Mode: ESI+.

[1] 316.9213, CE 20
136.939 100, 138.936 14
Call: Likely salt cluster ion: C4H9O8PNaK2+. It comes off at 1087 s.

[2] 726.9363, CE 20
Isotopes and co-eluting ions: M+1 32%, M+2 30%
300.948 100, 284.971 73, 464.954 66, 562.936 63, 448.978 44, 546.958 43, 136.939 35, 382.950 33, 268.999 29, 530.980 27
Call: Likely salt cluster ion: C14H24O18PNa6K2+. It comes off at 1088 s.

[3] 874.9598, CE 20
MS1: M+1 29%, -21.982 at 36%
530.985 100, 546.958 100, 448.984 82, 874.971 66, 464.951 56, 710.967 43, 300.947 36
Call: Likely salt cluster ion: C18H30O22PNa9K+. It comes off at 1088 s.

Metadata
Source: Homo sapiens
Mass spectrometer: Bruker Impact II QqTOF
Material: serum
Method: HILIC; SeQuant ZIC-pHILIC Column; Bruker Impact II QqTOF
Clinical group: compensated NAFLD-related cirrhosis
Sample metadata: chromatography: HILIC; SeQuant ZIC-pHILIC Column
Data set: Cirrhosis-related metabolomics study
